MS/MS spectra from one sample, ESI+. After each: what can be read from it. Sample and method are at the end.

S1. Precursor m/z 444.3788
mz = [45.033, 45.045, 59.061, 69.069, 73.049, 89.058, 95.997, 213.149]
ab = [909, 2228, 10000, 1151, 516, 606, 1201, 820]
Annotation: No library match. Tentative formulas, best first: C24H50N3O4+ (56% of fragment height). Top candidate: [M+H]+ of C24H49N3O4. If C24H50N3O4+: peaks explained: 213.149 C12H21O3+, 69.069 C5H9+, 59.061 C2H7N2+, 45.033 C2H5O+. Elutes at 113.4 min.

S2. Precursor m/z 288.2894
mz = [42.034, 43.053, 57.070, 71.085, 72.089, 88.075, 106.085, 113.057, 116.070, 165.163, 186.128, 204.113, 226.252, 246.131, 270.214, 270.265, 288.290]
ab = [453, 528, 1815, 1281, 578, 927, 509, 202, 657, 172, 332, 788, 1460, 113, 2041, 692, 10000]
annotation = ["C2H4N+", "C3H7+", "C4H9+", "C5H11+", "", "C4H10NO+", "C4H12NO2+ loss of C13H26", "", "", "", "", "", "C15H32N+ loss of C2H6O2", "", "", "", "precursor"]
Annotation: Composition C17H38NO2+; not identified further. Elutes at 117.2 min.
Possible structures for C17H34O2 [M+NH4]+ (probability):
- Methyl hexadecanoate, CCCCCCCCCCCCCCCC(=O)OC 30%
- FA 17:0, CCCCCCCCCCCCCCCCC(=O)O 21%
- something else 49%

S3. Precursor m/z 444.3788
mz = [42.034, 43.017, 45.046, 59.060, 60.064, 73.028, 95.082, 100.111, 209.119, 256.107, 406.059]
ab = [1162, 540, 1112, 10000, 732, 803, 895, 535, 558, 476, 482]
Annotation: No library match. Tentative formulas, best first: C24H50N3O4+ (56% of fragment height). Top candidate: [M+H]+ of C24H49N3O4. If C24H50N3O4+: fragments: 73.028 C3H5O2+, 59.060 C2H7N2+, 43.017 C2H3O+, 42.034 C2H4N+. Elutes at 118.0 min.

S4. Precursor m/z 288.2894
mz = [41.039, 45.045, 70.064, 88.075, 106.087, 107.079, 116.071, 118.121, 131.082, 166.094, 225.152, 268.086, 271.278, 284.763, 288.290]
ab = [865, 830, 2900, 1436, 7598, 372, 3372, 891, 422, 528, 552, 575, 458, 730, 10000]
annotation = ["C3H5+", "", "C4H8N+", "C4H10NO+", "C4H12NO2+ loss of C13H26", "", "", "", "", "", "", "", "", "", "precursor"]
Annotation: Composition C17H38NO2+; not identified further. Elutes at 118.4 min.
Possible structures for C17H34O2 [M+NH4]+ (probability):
- Methyl hexadecanoate, CCCCCCCCCCCCCCCC(=O)OC 30%
- FA 17:0, CCCCCCCCCCCCCCCCC(=O)O 21%
- something else 49%

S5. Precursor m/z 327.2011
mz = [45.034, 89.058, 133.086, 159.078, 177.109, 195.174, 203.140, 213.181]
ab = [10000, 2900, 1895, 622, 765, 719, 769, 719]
annotation = ["C2H5O+", "", "C6H13O3+ loss of C8H18O5", "", "", "C13H23O+ loss of CH8O7", "", ""]
Annotation: Tentatively heptaethylene glycol, OCCOCCOCCOCCOCCOCCOCCO (C14H30O8, [M+H]+). This ion alone may not settle the call. Elutes at 114.8 min.

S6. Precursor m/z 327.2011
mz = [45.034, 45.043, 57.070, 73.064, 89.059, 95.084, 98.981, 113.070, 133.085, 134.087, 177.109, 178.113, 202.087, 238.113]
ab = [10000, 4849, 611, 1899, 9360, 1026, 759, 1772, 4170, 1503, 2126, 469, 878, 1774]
annotation = ["C2H5O+", "", "C4H9+", "C4H9O+", "C4H9O2+", "", "", "", "C6H13O3+ loss of C8H18O5", "", "", "", "", ""]
Annotation: [M+H]+ of C14H30O8; probably heptaethylene glycol, OCCOCCOCCOCCOCCOCCOCCO or a near isomer. Class: Organooxygen compounds. Elutes at 118.5 min.
Possible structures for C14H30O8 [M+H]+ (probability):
- heptaethylene glycol, OCCOCCOCCOCCOCCOCCOCCO 45%
- something else 55%

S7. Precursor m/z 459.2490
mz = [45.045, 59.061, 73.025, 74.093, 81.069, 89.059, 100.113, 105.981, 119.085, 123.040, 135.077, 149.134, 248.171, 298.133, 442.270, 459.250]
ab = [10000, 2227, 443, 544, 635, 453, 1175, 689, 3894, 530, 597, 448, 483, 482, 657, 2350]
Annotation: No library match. No confident formula. Fragments with one fitting formula: 119.085 C9H11+, 81.069 C6H9+. Elutes at 117.7 min.

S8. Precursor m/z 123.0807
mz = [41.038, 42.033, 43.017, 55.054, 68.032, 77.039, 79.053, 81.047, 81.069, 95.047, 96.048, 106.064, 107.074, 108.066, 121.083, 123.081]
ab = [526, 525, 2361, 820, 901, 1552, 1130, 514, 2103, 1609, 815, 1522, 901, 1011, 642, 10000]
annotation = ["C3H5+ loss of C5H6O", "", "C2H3O+ loss of C6H8", "C4H7+ loss of C4H4O", "", "C6H5+ loss of C2H6O", "C6H7+ loss of C2H4O", "", "C6H9+ loss of C2H2O", "", "", "", "", "", "", "precursor"]
Annotation: C8H11O+; most likely C8H10O as [M+H]+. No structure assigned. Elutes at 113.6 min.
Possible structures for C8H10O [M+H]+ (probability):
- Ethyl phenyl ether, CCOc1ccccc1 36%
- 4-Ethylphenol, CCc1ccc(O)cc1 4%
- 5-methylbicyclo[3.2.0]hept-3-en-6-one, CC12C=CCC1CC2=O 3%
- something else 57%

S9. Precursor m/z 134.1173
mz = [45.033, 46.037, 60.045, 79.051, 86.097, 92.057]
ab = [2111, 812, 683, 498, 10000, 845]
annotation = ["C2H5O+ loss of C4H11NO", "", "C2H6NO+ loss of C4H10O", "", "C5H12N+ loss of CH4O2", ""]
Annotation: C6H16NO2+; most likely C6H15NO2 as [M+H]+. No structure assigned. Elutes at 117.3 min.

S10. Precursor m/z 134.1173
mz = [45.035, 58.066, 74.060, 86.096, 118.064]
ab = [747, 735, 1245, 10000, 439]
annotation = ["", "C3H8N+ loss of C3H8O2", "C3H8NO+ loss of C3H8O", "C5H12N+ loss of CH4O2", ""]
Annotation: C6H16NO2+; most likely C6H15NO2 as [M+H]+. No structure assigned. Elutes at 113.4 min.

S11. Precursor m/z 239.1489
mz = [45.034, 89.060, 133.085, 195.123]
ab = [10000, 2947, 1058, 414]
annotation = ["C2H5O+ loss of C8H18O5", "C4H9O2+ loss of C6H14O4", "C6H13O3+ loss of C4H10O3", "C8H19O5+ loss of C2H4O"]
Annotation: [M+H]+ of C10H22O6; probably pentaethylene glycol, OCCOCCOCCOCCOCCO or a near isomer. Elutes at 118.0 min.
Possible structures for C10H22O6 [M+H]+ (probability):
- pentaethylene glycol, OCCOCCOCCOCCOCCO 33%
- something else 67%

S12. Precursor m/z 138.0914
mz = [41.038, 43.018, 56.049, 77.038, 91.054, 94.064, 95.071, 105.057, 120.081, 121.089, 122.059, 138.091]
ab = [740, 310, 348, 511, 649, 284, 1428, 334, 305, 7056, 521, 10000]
annotation = ["C3H5+ loss of C5H7NO", "C2H3O+ loss of C6H9N", "C3H6N+ loss of C5H6O", "C6H5+ loss of C2H7NO", "C7H7+ loss of CH5NO", "C6H8N+ loss of C2H4O", "", "", "C8H10N+ loss of H2O", "C8H11N+•", "C7H8NO+ loss of CH4", "precursor"]
Annotation: C8H12NO+; most likely C8H11NO as [M+H]+. No structure assigned. Elutes at 115.7 min.
Possible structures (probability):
- 2,4,6-Trimethylpyridine 1-oxide, Cc1cc(C)[n+]([O-])c(C)c1 as [M+H]+ 25%
- 1-hydroxy-2,4,5-trimethylpyridin-1-ium, Cc1cc(C)[n+](O)cc1C as [M]+ 13%
- 1-hydroxy-2,3,6-trimethylpyridin-1-ium, Cc1ccc(C)[n+](O)c1C as [M]+ 9%
- 1-hydroxy-2,3,4-trimethylpyridin-1-ium, Cc1cc[n+](O)c(C)c1C as [M]+ 7%
- 2,3,5-trimethyl-1-oxidopyridin-1-ium, Cc1cc(C)c(C)[n+]([O-])c1 as [M+H]+ 4%
- something else 42%

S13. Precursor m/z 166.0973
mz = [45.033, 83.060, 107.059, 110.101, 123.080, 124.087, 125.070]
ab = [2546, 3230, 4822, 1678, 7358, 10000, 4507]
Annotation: Ion formula probably C8H12N3O+. Elutes at 116.3 min.

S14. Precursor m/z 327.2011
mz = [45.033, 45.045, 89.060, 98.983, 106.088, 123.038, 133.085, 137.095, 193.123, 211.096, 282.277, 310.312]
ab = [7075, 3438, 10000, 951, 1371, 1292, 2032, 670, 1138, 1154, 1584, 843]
annotation = ["C2H5O+", "", "C4H9O2+", "", "", "", "C6H13O3+ loss of C8H18O5", "C9H13O+ loss of C5H18O7", "", "C11H15O4+ loss of C3H16O4", "", ""]
Annotation: [M+H]+ of C14H30O8; probably heptaethylene glycol, OCCOCCOCCOCCOCCOCCOCCO or a near isomer. Elutes at 116.4 min.
Possible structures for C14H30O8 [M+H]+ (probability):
- heptaethylene glycol, OCCOCCOCCOCCOCCOCCOCCO 46%
- something else 54%

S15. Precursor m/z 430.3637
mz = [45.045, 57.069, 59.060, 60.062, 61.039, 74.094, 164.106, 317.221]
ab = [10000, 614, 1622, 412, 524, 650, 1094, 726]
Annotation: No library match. Tentative formulas, best first: C23H48N3O4+ (57% of fragment height). Top candidate: [M+H]+ of C23H47N3O4. If C23H48N3O4+: fragment formulas: 164.106 C10H14NO+, 59.060 C2H7N2+, 57.069 C4H9+. Elutes at 115.6 min.

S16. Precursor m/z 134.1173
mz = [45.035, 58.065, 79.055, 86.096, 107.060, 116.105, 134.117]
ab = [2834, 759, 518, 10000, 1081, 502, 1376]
annotation = ["", "C3H8N+ loss of C3H8O2", "", "C5H12N+ loss of CH4O2", "", "", "precursor"]
Annotation: Ion formula probably C6H16NO2+. The call may need more than this one scan. Elutes at 118.4 min.

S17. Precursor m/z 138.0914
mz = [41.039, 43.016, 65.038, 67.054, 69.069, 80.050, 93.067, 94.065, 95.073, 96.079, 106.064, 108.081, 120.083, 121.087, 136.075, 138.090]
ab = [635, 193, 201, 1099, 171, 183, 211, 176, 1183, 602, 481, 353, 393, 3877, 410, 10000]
annotation = ["C3H5+ loss of C5H7NO", "", "C5H5+ loss of C3H7NO", "C5H7+ loss of C3H5NO", "C5H9+ loss of C3H3NO", "C5H6N+ loss of C3H6O", "", "C6H8N+ loss of C2H4O", "", "", "", "C7H10N+ loss of CH2O", "", "C8H11N+•", "", "precursor"]
Annotation: Ion formula probably C8H12NO+. The call may need more than this one scan. Elutes at 117.9 min.
Possible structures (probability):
- 2,4,6-Trimethylpyridine 1-oxide, Cc1cc(C)[n+]([O-])c(C)c1 as [M+H]+ 18%
- 1-hydroxy-2,4,5-trimethylpyridin-1-ium, Cc1cc(C)[n+](O)cc1C as [M]+ 9%
- 1-hydroxy-2,3,6-trimethylpyridin-1-ium, Cc1ccc(C)[n+](O)c1C as [M]+ 7%
- 1-hydroxy-2,3,4-trimethylpyridin-1-ium, Cc1cc[n+](O)c(C)c1C as [M]+ 5%
- 2,3,5-trimethyl-1-oxidopyridin-1-ium, Cc1cc(C)c(C)[n+]([O-])c1 as [M+H]+ 3%
- something else 58%

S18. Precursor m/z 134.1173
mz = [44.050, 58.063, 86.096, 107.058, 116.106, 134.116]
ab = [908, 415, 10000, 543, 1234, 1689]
annotation = ["C2H6N+ loss of C4H10O2", "", "C5H12N+ loss of CH4O2", "", "C6H14NO+ loss of H2O", "precursor"]
Annotation: C6H16NO2+; most likely C6H15NO2 as [M+H]+. No structure assigned. Elutes at 116.2 min.

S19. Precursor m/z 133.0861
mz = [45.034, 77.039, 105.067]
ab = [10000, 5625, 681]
annotation = ["C2H5O+ loss of C4H8O2", "", ""]
Annotation: C6H13O3+; most likely C6H12O3 as [M+H]+. No structure assigned. Elutes at 114.5 min.
Possible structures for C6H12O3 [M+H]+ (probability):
- Paraldehyde, CC1OC(C)OC(C)O1 35%
- 2-(2-ethenoxyethoxy)ethanol, C=COCCOCCO 14%
- 2-Hydroxy-4-methylpentanoic acid, CC(C)CC(O)C(=O)O 3%
- something else 48%

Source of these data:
Organism: Homo sapiens
Mass spectrometer: 6545 Q-TOF LC/MS
Dose: 10 uL injection
Dataset: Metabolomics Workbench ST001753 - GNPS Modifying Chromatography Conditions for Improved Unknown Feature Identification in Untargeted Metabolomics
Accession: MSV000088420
